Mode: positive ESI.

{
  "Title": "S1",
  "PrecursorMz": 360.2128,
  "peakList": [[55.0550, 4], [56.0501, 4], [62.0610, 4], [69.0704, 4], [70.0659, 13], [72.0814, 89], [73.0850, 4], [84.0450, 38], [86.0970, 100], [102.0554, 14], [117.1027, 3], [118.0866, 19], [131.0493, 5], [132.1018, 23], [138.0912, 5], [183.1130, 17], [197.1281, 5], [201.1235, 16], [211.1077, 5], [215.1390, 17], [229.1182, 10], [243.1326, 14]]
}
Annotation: Tentatively Glu-Val-Leu, CC(C)CC(NC(=O)C(NC(=O)C(N)CCC(=O)O)C(C)C)C(=O)O or a related isomer (C16H29N3O6, [M+H]+). Likely class: Polypeptides. (p = 0.52). CE 27.5.
Chance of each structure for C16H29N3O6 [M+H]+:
  Glu-Val-Ile, CCC(C)C(NC(=O)C(NC(=O)C(N)CCC(=O)O)C(C)C)C(=O)O: 30%
  Glu-Val-Leu, CC(C)CC(NC(=O)C(NC(=O)C(N)CCC(=O)O)C(C)C)C(=O)O: 10%
  other: 60%
Peak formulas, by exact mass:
  229.1182: C10H17N2O4+
  215.1390: C10H19N2O3+
  211.1077: C10H15N2O3+
  201.1235: C9H17N2O3+
  197.1281: C10H17N2O2+
  183.1130: C9H15N2O2+
  138.0912: C8H12NO+
  132.1018: C6H14NO2+
  131.0493: C9H7O+
  118.0866: C5H12NO2+
  102.0554: C4H8NO2+
  86.0970: C5H12N+
  84.0450: C4H6NO+
  72.0814: C4H10N+
  70.0659: C4H8N+
  55.0550: C4H7+

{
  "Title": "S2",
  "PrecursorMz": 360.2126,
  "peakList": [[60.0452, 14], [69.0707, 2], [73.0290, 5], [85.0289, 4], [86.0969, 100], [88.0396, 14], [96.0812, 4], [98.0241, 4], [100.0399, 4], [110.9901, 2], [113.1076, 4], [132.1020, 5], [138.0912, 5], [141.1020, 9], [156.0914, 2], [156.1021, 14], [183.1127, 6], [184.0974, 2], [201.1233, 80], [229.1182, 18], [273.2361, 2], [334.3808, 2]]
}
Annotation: Tentatively Asp-Leu-Ile, CCC(C)C(NC(=O)C(CC(C)C)NC(=O)C(N)CC(=O)O)C(=O)O or a related isomer (C16H29N3O6, [M+H]+). Likely class: Polypeptides. (p = 0.51). CE 27.5.
Peak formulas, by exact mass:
  229.1182: C10H17N2O4+
  201.1233: C9H17N2O3+
  183.1127: C9H15N2O2+
  156.1021: C8H14NO2+
  141.1020: C7H13N2O+
  138.0912: C8H12NO+
  132.1020: C6H14NO2+
  113.1076: C6H13N2+
  100.0399: C4H6NO2+
  96.0812: C6H10N+
  88.0396: C3H6NO2+
  86.0969: C5H12N+
  85.0289: C4H5O2+
  73.0290: C3H5O2+
  60.0452: C2H6NO+

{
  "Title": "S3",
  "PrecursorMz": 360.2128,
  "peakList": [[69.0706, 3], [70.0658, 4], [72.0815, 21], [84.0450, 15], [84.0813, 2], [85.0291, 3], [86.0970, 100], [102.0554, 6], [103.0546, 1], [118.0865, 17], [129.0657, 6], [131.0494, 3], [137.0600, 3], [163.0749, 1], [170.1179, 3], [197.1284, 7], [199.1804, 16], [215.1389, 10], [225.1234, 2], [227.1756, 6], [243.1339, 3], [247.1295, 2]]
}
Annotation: C16H30N3O6+; most likely C16H29N3O6 as [M+H]+. No structure assigned. (p = 0.94). CE 27.5.
Chance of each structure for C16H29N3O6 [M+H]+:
  Ile-Ile-Asp, CCC(C)C(N)C(=O)NC(C(=O)NC(CC(=O)O)C(=O)O)C(C)CC: 11%
  Ile-Leu-Asp, CCC(C)C(N)C(=O)NC(CC(C)C)C(=O)NC(CC(=O)O)C(=O)O: 9%
  Leu-Ile-Asp, CCC(C)C(NC(=O)C(N)CC(C)C)C(=O)NC(CC(=O)O)C(=O)O: 8%
  Leu-Leu-Asp, CC(C)CC(N)C(=O)NC(CC(C)C)C(=O)NC(CC(=O)O)C(=O)O: 6%
  other: 66%
Peak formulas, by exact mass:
  227.1756: C12H23N2O2+
  215.1389: C10H19N2O3+
  199.1804: C11H23N2O+
  197.1284: C10H17N2O2+
  129.0657: C5H9N2O2+
  118.0865: C5H12NO2+
  102.0554: C4H8NO2+
  86.0970: C5H12N+
  84.0450: C4H6NO+
  72.0815: C4H10N+

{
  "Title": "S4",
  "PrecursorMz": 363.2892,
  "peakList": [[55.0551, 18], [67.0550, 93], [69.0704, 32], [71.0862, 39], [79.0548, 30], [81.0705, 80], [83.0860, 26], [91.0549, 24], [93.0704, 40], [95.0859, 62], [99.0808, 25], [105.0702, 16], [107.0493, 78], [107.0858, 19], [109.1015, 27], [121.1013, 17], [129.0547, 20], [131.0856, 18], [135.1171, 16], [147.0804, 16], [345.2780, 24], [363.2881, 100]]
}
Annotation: C23H39O3+; most likely C23H40O4 as [M+H-H2O]+. No structure assigned. (p = 0.72). CE 27.5.
Peak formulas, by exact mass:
  363.2881: precursor
  147.0804: C10H11O+
  135.1171: C10H15+
  131.0856: C10H11+
  129.0547: C6H9O3+
  121.1013: C9H13+
  109.1015: C8H13+
  107.0858: C8H11+
  107.0493: C7H7O+
  105.0702: C8H9+
  99.0808: C6H11O+
  95.0859: C7H11+
  93.0704: C7H9+
  91.0549: C7H7+
  83.0860: C6H11+
  81.0705: C6H9+
  79.0548: C6H7+
  71.0862: C5H11+
  69.0704: C5H9+
  67.0550: C5H7+
  55.0551: C4H7+

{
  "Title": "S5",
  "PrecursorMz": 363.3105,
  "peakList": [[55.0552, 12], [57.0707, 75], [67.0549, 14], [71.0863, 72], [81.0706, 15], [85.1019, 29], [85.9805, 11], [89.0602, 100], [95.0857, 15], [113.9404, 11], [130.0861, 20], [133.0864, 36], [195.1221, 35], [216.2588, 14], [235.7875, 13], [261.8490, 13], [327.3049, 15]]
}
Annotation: Likely 3,6,9,12-Tetraoxatetracosan-1-ol, CCCCCCCCCCCCOCCOCCOCCOCCO or a close isomer (C20H42O5, [M+H]+). Likely class: Organooxygen compounds. (p = 0.86). CE 27.5.
Chance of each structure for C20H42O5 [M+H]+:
  3,6,9,12-Tetraoxatetracosan-1-ol, CCCCCCCCCCCCOCCOCCOCCOCCO: 86%
  other: 14%
Peak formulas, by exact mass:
  195.1221: C8H19O5+
  95.0857: C7H11+
  85.1019: C6H13+
  81.0706: C6H9+
  71.0863: C5H11+
  67.0549: C5H7+
  57.0707: C4H9+
  55.0552: C4H7+

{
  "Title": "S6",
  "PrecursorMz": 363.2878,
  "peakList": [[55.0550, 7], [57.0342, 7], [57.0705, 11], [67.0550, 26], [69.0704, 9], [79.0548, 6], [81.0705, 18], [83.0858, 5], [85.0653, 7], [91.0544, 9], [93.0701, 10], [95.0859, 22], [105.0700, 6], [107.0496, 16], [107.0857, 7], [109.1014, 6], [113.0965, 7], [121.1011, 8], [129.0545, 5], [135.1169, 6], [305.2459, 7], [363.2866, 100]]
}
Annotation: Low-mass fragments fit 135.1169 C10H15+, 129.0545 C6H9O3+, 121.1011 C9H13+, 113.0965 C7H13O+, 109.1014 C8H13+, 107.0857 C8H11+, 107.0496 C7H7O+, 105.0700 C8H9+, 95.0859 C7H11+, 93.0701 C7H9+, 91.0544 C7H7+, 85.0653 C5H9O+, 83.0858 C6H11+, 81.0705 C6H9+, 79.0548 C6H7+, 69.0704 C5H9+. No formula scored well. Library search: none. CE 27.5.

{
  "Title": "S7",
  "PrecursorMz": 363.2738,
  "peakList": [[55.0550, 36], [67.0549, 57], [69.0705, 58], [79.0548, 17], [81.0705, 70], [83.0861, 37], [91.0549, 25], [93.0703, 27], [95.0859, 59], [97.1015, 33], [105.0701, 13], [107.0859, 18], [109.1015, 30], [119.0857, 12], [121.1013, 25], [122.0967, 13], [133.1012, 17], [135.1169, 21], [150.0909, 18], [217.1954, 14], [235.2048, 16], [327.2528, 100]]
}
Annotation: Probably MG 16:0;O2, C19H38O6, as [M+H]+. (p = 0.79). CE 27.5.
Peak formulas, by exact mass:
  327.2528: C19H35O4+ (2 H2O lost)
  217.1954: C16H25+
  135.1169: C10H15+
  133.1012: C10H13+
  121.1013: C9H13+
  119.0857: C9H11+
  109.1015: C8H13+
  107.0859: C8H11+
  105.0701: C8H9+
  97.1015: C7H13+
  95.0859: C7H11+
  93.0703: C7H9+
  91.0549: C7H7+
  83.0861: C6H11+
  81.0705: C6H9+
  79.0548: C6H7+
  69.0705: C5H9+
  67.0549: C5H7+
  55.0550: C4H7+

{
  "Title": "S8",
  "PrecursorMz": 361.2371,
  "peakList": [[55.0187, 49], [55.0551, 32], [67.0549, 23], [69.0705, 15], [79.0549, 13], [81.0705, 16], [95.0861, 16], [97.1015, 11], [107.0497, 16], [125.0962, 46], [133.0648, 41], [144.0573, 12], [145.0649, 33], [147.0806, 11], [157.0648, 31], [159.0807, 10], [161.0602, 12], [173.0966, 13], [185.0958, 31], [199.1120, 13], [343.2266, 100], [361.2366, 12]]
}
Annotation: C22H33O4+; most likely C22H32O4 as [M+H]+. No structure assigned. (p = 0.72). CE 27.5.
Chance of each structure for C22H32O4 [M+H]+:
  CCCC=CC(=O)CCCCCCCCCc1cccc(O)c1C(=O)O (in silico): 10%
  CCCC(O)C=CC=CCCCCCCCc1cccc(O)c1C(=O)O: 5%
  other: 85%
Peak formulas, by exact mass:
  361.2366: precursor
  343.2266: C22H31O3+ (H2O lost)
  199.1120: C14H15O+
  185.0958: C13H13O+
  173.0966: C12H13O+
  161.0602: C10H9O2+
  159.0807: C11H11O+
  157.0648: C11H9O+
  147.0806: C10H11O+
  145.0649: C10H9O+
  144.0573: C10H8O+•
  133.0648: C9H9O+
  125.0962: C8H13O+
  107.0497: C7H7O+
  97.1015: C7H13+
  95.0861: C7H11+
  81.0705: C6H9+
  79.0549: C6H7+
  69.0705: C5H9+
  67.0549: C5H7+
  55.0551: C4H7+
  55.0187: C3H3O+

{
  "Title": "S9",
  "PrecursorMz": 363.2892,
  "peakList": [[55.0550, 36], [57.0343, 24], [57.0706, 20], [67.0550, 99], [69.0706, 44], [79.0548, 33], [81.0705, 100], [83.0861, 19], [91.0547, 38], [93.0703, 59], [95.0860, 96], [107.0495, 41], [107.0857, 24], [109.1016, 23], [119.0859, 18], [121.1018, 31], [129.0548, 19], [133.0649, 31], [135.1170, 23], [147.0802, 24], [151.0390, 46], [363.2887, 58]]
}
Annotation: C23H39O3+; most likely C23H40O4 as [M+H-H2O]+. No structure assigned. (p = 0.73). CE 27.5.
Peak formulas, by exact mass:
  363.2887: precursor
  151.0390: C8H7O3+
  147.0802: C10H11O+
  135.1170: C10H15+
  133.0649: C9H9O+
  129.0548: C6H9O3+
  121.1018: C9H13+
  119.0859: C9H11+
  109.1016: C8H13+
  107.0857: C8H11+
  107.0495: C7H7O+
  95.0860: C7H11+
  93.0703: C7H9+
  91.0547: C7H7+
  83.0861: C6H11+
  81.0705: C6H9+
  79.0548: C6H7+
  69.0706: C5H9+
  67.0550: C5H7+
  57.0706: C4H9+
  57.0343: C3H5O+
  55.0550: C4H7+

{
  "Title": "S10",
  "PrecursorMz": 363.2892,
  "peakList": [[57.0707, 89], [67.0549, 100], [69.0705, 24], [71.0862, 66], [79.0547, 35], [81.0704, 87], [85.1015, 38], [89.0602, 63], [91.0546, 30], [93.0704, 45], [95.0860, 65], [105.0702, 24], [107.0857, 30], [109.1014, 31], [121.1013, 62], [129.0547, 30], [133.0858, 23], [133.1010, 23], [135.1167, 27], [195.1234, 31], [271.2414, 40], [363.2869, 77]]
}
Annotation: Low-mass fragments fit 135.1167 C10H15+, 133.1010 C10H13+, 133.0858 C6H13O3+, 129.0547 C6H9O3+, 121.1013 C9H13+, 109.1014 C8H13+, 107.0857 C8H11+, 105.0702 C8H9+, 95.0860 C7H11+, 93.0704 C7H9+, 91.0546 C7H7+, 89.0602 C4H9O2+, 85.1015 C6H13+, 81.0704 C6H9+, 79.0547 C6H7+. No formula scored well. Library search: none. CE 27.5.

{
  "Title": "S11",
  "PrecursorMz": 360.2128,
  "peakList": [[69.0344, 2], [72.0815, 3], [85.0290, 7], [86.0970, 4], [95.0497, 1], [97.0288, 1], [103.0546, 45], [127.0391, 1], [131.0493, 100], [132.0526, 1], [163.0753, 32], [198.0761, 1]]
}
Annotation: Tentative composition C16H30N3O6+. This spectrum alone may not be enough to confirm it. (p = 0.77). CE 27.5.
Peak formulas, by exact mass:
  163.0753: C10H11O2+
  131.0493: C9H7O+
  103.0546: C8H7+
  85.0290: C4H5O2+

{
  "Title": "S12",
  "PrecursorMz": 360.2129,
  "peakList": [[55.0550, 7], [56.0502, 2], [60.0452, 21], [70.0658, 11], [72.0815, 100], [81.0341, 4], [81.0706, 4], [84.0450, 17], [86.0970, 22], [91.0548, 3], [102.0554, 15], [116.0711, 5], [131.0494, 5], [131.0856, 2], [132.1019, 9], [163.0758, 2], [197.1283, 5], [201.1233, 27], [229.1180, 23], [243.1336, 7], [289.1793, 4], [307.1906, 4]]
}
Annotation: Tentatively Val-Glu-Ile, CCC(C)C(NC(=O)C(CCC(=O)O)NC(=O)C(N)C(C)C)C(=O)O or a related isomer (C16H29N3O6, [M+H]+). (p = 0.50). CE 27.5.
Chance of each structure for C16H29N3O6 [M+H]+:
  Val-Glu-Ile, CCC(C)C(NC(=O)C(CCC(=O)O)NC(=O)C(N)C(C)C)C(=O)O: 6%
  Val-Glu-Leu, CC(C)CC(NC(=O)C(CCC(=O)O)NC(=O)C(N)C(C)C)C(=O)O: 6%
  other: 88%
Peak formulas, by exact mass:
  243.1336: C11H19N2O4+
  229.1180: C10H17N2O4+
  201.1233: C9H17N2O3+
  197.1283: C10H17N2O2+
  132.1019: C6H14NO2+
  131.0494: C9H7O+
  116.0711: C5H10NO2+
  102.0554: C4H8NO2+
  86.0970: C5H12N+
  84.0450: C4H6NO+
  81.0341: C5H5O+
  72.0815: C4H10N+
  70.0658: C4H8N+
  60.0452: C2H6NO+
  55.0550: C4H7+

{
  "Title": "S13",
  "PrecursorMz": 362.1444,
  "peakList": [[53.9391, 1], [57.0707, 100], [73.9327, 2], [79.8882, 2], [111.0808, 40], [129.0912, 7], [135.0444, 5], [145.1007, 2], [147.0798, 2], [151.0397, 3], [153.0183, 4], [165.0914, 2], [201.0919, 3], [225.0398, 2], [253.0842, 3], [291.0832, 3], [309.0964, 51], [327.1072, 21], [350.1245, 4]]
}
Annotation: Tentative composition C15H24NO9+. (p = 0.78). CE 27.5.
Peak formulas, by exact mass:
  327.1072: C15H19O8+ (H2O + NH3 lost)
  309.0964: C15H17O7+ (2 H2O + NH3 lost)
  135.0444: C8H7O2+
  129.0912: C7H13O2+
  111.0808: C7H11O+
  57.0707: C4H9+

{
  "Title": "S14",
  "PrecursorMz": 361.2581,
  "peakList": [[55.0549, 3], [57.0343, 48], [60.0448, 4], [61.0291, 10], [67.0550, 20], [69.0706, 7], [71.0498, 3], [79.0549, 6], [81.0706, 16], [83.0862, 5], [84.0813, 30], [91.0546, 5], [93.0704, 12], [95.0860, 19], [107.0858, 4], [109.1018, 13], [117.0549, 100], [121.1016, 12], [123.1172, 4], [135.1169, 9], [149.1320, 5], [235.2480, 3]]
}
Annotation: Low-mass fragments fit 135.1169 C10H15+, 121.1016 C9H13+, 117.0549 C5H9O3+, 109.1018 C8H13+, 95.0860 C7H11+, 93.0704 C7H9+, 91.0546 C7H7+, 84.0813 C5H10N+. No formula scored well. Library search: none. CE 27.5.

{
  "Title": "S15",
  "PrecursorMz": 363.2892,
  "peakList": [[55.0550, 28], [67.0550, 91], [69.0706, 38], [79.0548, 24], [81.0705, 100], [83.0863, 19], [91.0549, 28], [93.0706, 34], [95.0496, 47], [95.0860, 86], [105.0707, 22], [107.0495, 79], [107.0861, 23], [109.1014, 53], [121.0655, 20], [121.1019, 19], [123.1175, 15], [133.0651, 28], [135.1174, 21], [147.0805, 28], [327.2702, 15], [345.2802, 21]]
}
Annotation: C23H39O3+; most likely C23H40O4 as [M+H-H2O]+. No structure assigned. (p = 0.72). CE 27.5.
Peak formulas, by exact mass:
  345.2802: C23H37O2+ (H2O lost)
  147.0805: C10H11O+
  135.1174: C10H15+
  133.0651: C9H9O+
  123.1175: C9H15+
  121.1019: C9H13+
  121.0655: C8H9O+
  109.1014: C8H13+
  107.0861: C8H11+
  107.0495: C7H7O+
  105.0707: C8H9+
  95.0860: C7H11+
  95.0496: C6H7O+
  93.0706: C7H9+
  91.0549: C7H7+
  83.0863: C6H11+
  81.0705: C6H9+
  79.0548: C6H7+
  69.0706: C5H9+
  67.0550: C5H7+
  55.0550: C4H7+

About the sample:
Study organism: Ginkgo biloba
Mass spectrometer: Q Exactive
Dataset: Reference metabolome of Ginkgo biloba, several tissues, redundant spectra removed
